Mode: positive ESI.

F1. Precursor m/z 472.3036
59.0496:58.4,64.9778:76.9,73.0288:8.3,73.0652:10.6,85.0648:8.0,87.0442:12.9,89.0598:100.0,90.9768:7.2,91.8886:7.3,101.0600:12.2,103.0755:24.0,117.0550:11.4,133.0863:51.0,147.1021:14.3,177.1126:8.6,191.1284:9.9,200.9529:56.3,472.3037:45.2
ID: Tentatively glycodeoxycholic acid, CC(CCC(=O)NCC(=O)O)C1CCC2C3CCC4CC(O)CCC4(C)C3CC(O)C12C or a related isomer (C26H43NO5, [M+Na]+). Class: Steroids and steroid derivatives. Another ion of the same compound would help confirm this. (p = 0.56). Elutes at 4.3 min.
Fragment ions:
  59.0496 = C3H7O+
  73.0288 = C3H5O2+
  73.0652 = C4H9O+
  85.0648 = C5H9O+
  87.0442 = C4H7O2+
  101.0600 = C5H9O2+
  103.0755 = C5H11O2+
  117.0550 = C5H9O3+
  147.1021 = C7H15O3+
  191.1284 = C9H19O4+
  472.3037 = C26H43NNaO5+ precursor

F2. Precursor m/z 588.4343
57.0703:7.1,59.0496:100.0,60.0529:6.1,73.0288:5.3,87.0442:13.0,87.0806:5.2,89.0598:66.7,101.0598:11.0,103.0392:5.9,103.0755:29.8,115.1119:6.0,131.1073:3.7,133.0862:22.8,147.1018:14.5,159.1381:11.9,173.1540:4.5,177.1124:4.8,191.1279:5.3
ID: Likely formula C28H58O11 ([M+NH4]+, ion C28H62NO11+). Class: Organooxygen compounds. (p = 0.78). Elutes at 4.4 min.
Fragment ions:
  57.0703 = C4H9+
  59.0496 = C3H7O+
  73.0288 = C3H5O2+
  87.0442 = C4H7O2+
  87.0806 = C5H11O+
  89.0598 = C4H9O2+
  101.0598 = C5H9O2+
  103.0392 = C4H7O3+
  103.0755 = C5H11O2+
  115.1119 = C7H15O+
  133.0862 = C6H13O3+
  147.1018 = C7H15O3+
  159.1381 = C9H19O2+
  173.1540 = C10H21O2+
  177.1124 = C8H17O4+
  191.1279 = C9H19O4+
Structure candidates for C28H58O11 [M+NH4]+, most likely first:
  22% CCCCOCCOCCOCCOCCOCCOCCOCCOCCOCCOCCOCCCC
  78% none of these

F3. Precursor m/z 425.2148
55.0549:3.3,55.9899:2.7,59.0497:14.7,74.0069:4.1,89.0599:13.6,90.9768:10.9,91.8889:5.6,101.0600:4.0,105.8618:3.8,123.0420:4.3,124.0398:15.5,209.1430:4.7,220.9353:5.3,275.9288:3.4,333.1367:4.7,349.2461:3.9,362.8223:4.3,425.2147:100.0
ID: Tentative composition C20H34NaO8+. Another ion of the same compound would help confirm this. Elutes at 4.4 min.

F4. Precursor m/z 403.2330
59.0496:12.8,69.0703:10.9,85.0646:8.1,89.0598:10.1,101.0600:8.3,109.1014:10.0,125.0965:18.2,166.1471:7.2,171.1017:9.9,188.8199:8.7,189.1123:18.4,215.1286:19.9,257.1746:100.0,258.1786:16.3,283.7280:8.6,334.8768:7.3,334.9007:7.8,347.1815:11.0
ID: Tentative composition C20H35O8+. (p = 0.82). Elutes at 4.4 min.
Fragment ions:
  59.0496 = C3H7O+
  69.0703 = C5H9+
  85.0646 = C5H9O+
  89.0598 = C4H9O2+
  101.0600 = C5H9O2+
  109.1014 = C8H13+
  125.0965 = C8H13O+
  171.1017 = C9H15O3+
  189.1123 = C9H17O4+
  215.1286 = C11H19O4+ (loss of C9H16O4)
  257.1746 = C14H25O4+ (loss of C6H10O4)
Structure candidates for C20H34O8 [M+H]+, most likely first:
  8% 6-[2-(5-carboxypentanoyloxy)octoxy]-6-oxohexanoic acid, CCCCCCC(COC(=O)CCCCC(=O)O)OC(=O)CCCCC(=O)O
  4% 6-[3-(5-carboxypentanoyloxy)octoxy]-6-oxohexanoic acid, CCCCCC(CCOC(=O)CCCCC(=O)O)OC(=O)CCCCC(=O)O
  4% CCCC(OC(=O)CCCCC(=O)O)C(CC)COC(=O)CCCCC(=O)O
  84% none of these

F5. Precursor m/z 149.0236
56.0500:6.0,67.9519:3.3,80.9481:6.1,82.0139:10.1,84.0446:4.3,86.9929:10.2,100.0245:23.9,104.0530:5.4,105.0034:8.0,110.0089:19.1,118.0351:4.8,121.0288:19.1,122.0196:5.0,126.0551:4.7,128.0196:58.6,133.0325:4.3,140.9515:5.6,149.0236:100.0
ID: Ion formula C8H5O3+; adduct and structure open. A better scan would help confirm this. Some main peaks are unassigned, so the spectrum may be mixed. Elutes at 4.4 min.

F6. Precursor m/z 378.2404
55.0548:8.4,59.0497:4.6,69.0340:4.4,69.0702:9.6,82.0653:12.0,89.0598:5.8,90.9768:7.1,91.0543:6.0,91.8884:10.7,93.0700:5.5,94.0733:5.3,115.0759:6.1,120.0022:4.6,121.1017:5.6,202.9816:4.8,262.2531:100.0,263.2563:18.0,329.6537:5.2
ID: Ion formula C18H37NO5P+; adduct and structure open. Some main peaks are unassigned, so the spectrum may be mixed. Elutes at 4.5 min.

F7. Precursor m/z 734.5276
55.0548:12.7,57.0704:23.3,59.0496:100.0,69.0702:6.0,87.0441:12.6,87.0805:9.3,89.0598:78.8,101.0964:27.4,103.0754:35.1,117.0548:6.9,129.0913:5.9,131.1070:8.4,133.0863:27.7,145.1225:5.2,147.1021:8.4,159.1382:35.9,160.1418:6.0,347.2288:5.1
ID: Likely formula C35H72O14 ([M+NH4]+, ion C35H76NO14+). Class: Organooxygen compounds. (p = 0.89). Elutes at 4.5 min.
Fragment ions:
  55.0548 = C4H7+
  57.0704 = C4H9+
  59.0496 = C3H7O+
  69.0702 = C5H9+
  87.0441 = C4H7O2+
  87.0805 = C5H11O+
  89.0598 = C4H9O2+
  101.0964 = C6H13O+
  103.0754 = C5H11O2+
  117.0548 = C5H9O3+
  129.0913 = C7H13O2+
  131.1070 = C7H15O2+
  133.0863 = C6H13O3+
  145.1225 = C8H17O2+
  147.1021 = C7H15O3+
  159.1382 = C9H19O2+

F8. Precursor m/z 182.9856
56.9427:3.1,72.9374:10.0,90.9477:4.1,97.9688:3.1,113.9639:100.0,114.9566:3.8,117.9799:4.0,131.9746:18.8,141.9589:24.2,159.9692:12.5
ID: Reads as inorganic or metal-containing ion. (p = 0.80). Elutes at 4.5 min.

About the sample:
Species: Homo sapiens
Acquired on: Q Exactive
Study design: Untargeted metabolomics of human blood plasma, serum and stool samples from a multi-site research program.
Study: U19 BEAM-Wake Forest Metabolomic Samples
Keywords: Serum, Plasma, Fecal
